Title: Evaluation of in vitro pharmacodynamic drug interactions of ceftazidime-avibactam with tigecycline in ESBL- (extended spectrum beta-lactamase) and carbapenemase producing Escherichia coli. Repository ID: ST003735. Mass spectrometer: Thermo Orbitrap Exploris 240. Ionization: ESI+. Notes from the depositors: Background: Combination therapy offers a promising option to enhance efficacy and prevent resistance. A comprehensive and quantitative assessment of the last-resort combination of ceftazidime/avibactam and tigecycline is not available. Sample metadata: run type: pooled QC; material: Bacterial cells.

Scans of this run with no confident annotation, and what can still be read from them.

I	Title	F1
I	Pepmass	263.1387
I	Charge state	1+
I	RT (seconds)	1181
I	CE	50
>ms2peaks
70.065: 1000 C4H8N+
86.097: 67 C5H12N+
97.907: 39
224.009: 40
END
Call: Ion formula probably C14H19N2O3+.
Candidates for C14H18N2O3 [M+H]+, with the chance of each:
Prolylyphenylalanine, O=C(O)C(Cc1ccccc1)NC(=O)C1CCCN1: 0.29
something else: 0.71

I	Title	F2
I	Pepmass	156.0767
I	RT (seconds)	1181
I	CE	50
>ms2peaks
63.018: 109
63.081: 80
83.061: 136 C4H7N2+ (loss of C2H3NO2)
110.071: 1000 C5H8N3+ (loss of CH2O2)
156.077: 124 C6H10N3O2+ (precursor)
END
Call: C6H10N3O2+; most likely C6H9N3O2 as [M+H]+. No structure assigned. The spectrum may be mixed.
Candidates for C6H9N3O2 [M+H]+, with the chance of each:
histidine, NC(Cc1c[nH]cn1)C(=O)O: 0.38
something else: 0.62

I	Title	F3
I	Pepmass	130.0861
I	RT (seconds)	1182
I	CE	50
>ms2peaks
41.039: 45 C3H5+ (loss of C3H7NO2)
56.049: 97 C3H6N+ (loss of C3H6O2)
57.070: 21
84.044: 917 C4H6NO+ (loss of C2H6O)
84.081: 1000 C5H10N+ (loss of CH2O2)
130.086: 219 C6H12NO2+ (precursor)
END
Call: [M+H]+ of C6H11NO2; best candidate, uncertain: Pipecolic acid, O=C(O)C1CCCCN1. Likely class: Carboxylic acids and derivatives. The spectrum may be mixed.
Candidates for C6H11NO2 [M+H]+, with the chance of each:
Pipecolic acid, O=C(O)C1CCCCN1: 0.70
something else: 0.30

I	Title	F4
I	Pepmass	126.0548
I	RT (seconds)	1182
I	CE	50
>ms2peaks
70.065: 617 C4H8N+ (loss of C2O2)
76.069: 191
126.055: 1000 C6H8NO2+ (precursor)
END
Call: Ion formula C6H8NO2+; adduct and structure open. This scan alone may not settle the call.
Candidates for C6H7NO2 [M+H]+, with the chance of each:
N-Ethylmaleimide, CCN1C(=O)C=CC1=O: 0.11
something else: 0.89

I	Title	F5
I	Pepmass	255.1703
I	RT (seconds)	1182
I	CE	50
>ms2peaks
69.070: 354 C5H9+
70.065: 660 C4H8N+
86.097: 1000 C5H12N+
207.959: 338
221.817: 359
END
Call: Ion formula probably C13H23N2O3+.

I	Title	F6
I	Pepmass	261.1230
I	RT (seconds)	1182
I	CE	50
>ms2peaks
70.065: 1000 C4H8N+
86.096: 689 C5H12N+
120.081: 578 C8H10N+
136.076: 759 C8H10NO+
238.156: 374
248.103: 364
END
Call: Likely cyclo(tyrosyl-prolyl), O=C1NC(Cc2ccc(O)cc2)C(=O)N2CCCC12 or a close isomer (C14H16N2O3, [M+H]+).
Candidates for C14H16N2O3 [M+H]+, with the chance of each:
cyclo(tyrosyl-prolyl), O=C1NC(Cc2ccc(O)cc2)C(=O)N2CCCC12: 0.41
O=C1NC2CCCN(C2=O)C1Cc1ccc(O)cc1: 0.04
something else: 0.55

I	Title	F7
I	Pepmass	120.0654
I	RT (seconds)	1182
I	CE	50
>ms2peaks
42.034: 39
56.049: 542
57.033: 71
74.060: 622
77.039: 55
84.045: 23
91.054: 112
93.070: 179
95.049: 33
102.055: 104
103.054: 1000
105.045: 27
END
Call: Ion formula C4H10NO3+; adduct and structure open.

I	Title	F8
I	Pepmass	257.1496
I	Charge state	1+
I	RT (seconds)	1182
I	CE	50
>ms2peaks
70.065: 432 C4H8N+
98.060: 838 C5H8NO+
98.096: 1000 C6H12N+
126.055: 177 C6H8NO2+
143.107: 50 C8H15O2+
END
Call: C12H21N2O4+; most likely C12H20N2O4 as [M+H]+. No structure assigned.
